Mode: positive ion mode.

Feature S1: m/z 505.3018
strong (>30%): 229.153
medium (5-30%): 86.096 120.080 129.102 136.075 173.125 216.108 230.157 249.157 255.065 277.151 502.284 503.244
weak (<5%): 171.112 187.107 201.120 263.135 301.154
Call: [M+H]+ of C26H40N4O6; a weak lead is CCC(C)C(NC(=O)C1CCCN1C(=O)C(NC(=O)C(N)Cc1ccc(O)cc1)C(C)CC)C(=O)O or something close to it. This scan alone may not settle the call. Elutes at 185 s.
Structure candidates for C26H40N4O6 [M+H]+, most likely first: CCC(C)C(NC(=O)C1CCCN1C(=O)C(NC(=O)C(N)Cc1ccc(O)cc1)C(C)CC)C(=O)O: 0.31 | CCC(C)C(NC(=O)C1CCCN1C(=O)C(CC(C)C)NC(=O)C(N)Cc1ccc(O)cc1)C(=O)O (in silico): 0.03 | none of these: 0.66
Peaks: m/z 86.096 C5H12N+ | m/z 120.080 C8H10N+ | m/z 129.102 C6H13N2O+ | m/z 136.075 C8H10NO+ | m/z 187.107 C8H15N2O3+ | m/z 229.153 C11H21N2O3+ | m/z 249.157 C14H21N2O2+ | m/z 263.135 C14H19N2O3+ | m/z 277.151 C15H21N2O3+

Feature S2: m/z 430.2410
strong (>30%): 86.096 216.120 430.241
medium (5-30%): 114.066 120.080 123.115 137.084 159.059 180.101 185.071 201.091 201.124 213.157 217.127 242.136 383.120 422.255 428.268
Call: [M+H]+ of C21H35NO8; best candidate, uncertain: COC(=O)CCC(=O)OCCN1C(C)(C)CC(OC(=O)CCC(=O)OC)CC1(C)C. This scan alone may not settle the call. Elutes at 184 s.
Structure candidates for C21H35NO8 [M+H]+, most likely first: COC(=O)CCC(=O)OCCN1C(C)(C)CC(OC(=O)CCC(=O)OC)CC1(C)C: 0.58 | none of these: 0.42
Peaks: m/z 86.096 C5H12N+ | m/z 120.080 C8H10N+ | m/z 180.101 C10H14NO2+ | m/z 216.120 C10H18NO4+ | m/z 242.136 C12H20NO4+ loss of C9H16O4 | m/z 430.241 C21H36NO8+ precursor

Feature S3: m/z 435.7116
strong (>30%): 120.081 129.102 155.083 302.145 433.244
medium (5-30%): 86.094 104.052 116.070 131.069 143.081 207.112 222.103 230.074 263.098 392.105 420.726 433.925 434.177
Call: By mass alone: 129.102 C6H13N2O+, 120.081 C8H10N+, 116.070 C5H10NO2+. Often a marker: 120.081 (phenylalanine immonium); isomers are possible. No formula scored well. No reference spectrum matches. Elutes at 185 s.

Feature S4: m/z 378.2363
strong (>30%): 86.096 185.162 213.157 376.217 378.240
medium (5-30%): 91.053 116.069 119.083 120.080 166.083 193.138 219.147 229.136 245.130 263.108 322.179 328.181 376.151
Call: By mass alone: 120.080 C8H10N+, 116.069 C5H10NO2+, 86.096 C5H12N+. Often a marker: 120.080 (phenylalanine immonium), 86.096 (leucine or isoleucine immonium); isomers are possible. No formula scored well. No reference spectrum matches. Elutes at 181 s.

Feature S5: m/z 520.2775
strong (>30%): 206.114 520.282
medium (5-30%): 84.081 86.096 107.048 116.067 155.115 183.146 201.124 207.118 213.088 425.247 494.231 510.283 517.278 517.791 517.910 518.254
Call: By mass alone: 86.096 C5H12N+, 84.081 C5H10N+. Often a marker: 86.096 (leucine or isoleucine immonium), 84.081 (lysine or pipecolate immonium); isomers are possible. No formula scored well. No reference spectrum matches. Elutes at 176 s.

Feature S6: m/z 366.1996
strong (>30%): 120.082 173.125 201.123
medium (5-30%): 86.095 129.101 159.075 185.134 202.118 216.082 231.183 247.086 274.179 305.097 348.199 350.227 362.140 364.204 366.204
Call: Tentative composition C18H28N3O5+. Elutes at 176 s.

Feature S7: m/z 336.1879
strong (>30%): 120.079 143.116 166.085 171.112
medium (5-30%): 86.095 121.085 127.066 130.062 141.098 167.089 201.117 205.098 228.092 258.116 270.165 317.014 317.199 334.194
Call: Likely formula C17H25N3O4 ([M+H]+, ion C17H26N3O4+). This scan alone may not settle the call. Elutes at 177 s.
Structure candidates for C17H25N3O4 [M+H]+, most likely first: Phe-Gly-Leu, CC(C)CC(NC(=O)CNC(=O)C(N)Cc1ccccc1)C(=O)O: 0.16 | Leu-Gly-Phe, CC(C)CC(N)C(=O)NCC(=O)NC(Cc1ccccc1)C(=O)O: 0.07 | Gly-Phe-Leu, CC(C)CC(NC(=O)C(Cc1ccccc1)NC(=O)CN)C(=O)O: 0.07 | Phe-Gly-Ile, CCC(C)C(NC(=O)CNC(=O)C(N)Cc1ccccc1)C(=O)O: 0.06 | Gly-Leu-Phe, CC(C)CC(NC(=O)CN)C(=O)NC(Cc1ccccc1)C(=O)O: 0.06 | none of these: 0.58
Peaks: m/z 86.095 C5H12N+ | m/z 120.079 C8H10N+ | m/z 143.116 C7H15N2O+ loss of C10H11NO3 | m/z 166.085 C9H12NO2+ loss of C8H14N2O2 | m/z 171.112 C8H15N2O2+ loss of C9H11NO2 | m/z 205.098 C16H13+ loss of CH13N3O4

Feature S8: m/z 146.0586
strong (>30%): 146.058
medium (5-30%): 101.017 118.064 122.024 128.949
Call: Tentative composition C9H8NO+. Elutes at 180 s.
Peaks: m/z 118.064 C8H8N+ loss of CO | m/z 146.058 C9H8NO+ precursor

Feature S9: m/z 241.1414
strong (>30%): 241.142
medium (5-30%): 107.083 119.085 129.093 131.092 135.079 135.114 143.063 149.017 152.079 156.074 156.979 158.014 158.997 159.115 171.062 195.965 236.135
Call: Tentative composition C13H21O4+. This scan alone may not settle the call. Some main peaks are unassigned, so the spectrum may be mixed. Elutes at 186 s.

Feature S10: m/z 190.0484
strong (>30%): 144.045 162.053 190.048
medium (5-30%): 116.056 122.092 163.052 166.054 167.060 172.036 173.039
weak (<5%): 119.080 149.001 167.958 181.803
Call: Tentative composition C10H8NO3+. This scan alone may not settle the call. Elutes at 185 s.

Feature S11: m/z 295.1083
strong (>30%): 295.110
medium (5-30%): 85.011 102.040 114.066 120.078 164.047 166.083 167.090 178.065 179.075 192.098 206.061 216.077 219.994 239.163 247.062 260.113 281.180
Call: Tentative composition C14H19N2O3S+. This scan alone may not settle the call. Elutes at 184 s.

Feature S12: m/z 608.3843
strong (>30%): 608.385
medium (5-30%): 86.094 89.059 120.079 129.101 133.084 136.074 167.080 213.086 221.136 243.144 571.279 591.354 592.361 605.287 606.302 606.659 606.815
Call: Tentative composition C26H58NO14+. Elutes at 183 s.

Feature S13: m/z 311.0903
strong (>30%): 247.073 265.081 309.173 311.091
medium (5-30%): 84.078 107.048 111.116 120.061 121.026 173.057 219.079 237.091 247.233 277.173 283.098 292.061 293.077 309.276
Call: Likely formula C18H14O5 ([M+H]+, ion C18H15O5+). Elutes at 187 s.

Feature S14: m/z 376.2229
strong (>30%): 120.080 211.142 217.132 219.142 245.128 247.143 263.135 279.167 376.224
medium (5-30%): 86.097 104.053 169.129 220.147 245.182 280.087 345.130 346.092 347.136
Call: By mass alone: 120.080 C8H10N+, 86.097 C5H12N+. Often a marker: 120.080 (phenylalanine immonium), 86.097 (leucine or isoleucine immonium); isomers are possible. No formula scored well. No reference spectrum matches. Elutes at 185 s.

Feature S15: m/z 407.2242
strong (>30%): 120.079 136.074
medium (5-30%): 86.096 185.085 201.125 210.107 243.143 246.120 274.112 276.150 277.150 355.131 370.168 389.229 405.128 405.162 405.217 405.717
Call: By mass alone: 86.096 C5H12N+. Often a marker: 86.096 (leucine or isoleucine immonium); isomers are possible. No formula scored well. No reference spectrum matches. Elutes at 180 s.

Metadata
Species: Mus musculus
Acquired on: maXis
Preparation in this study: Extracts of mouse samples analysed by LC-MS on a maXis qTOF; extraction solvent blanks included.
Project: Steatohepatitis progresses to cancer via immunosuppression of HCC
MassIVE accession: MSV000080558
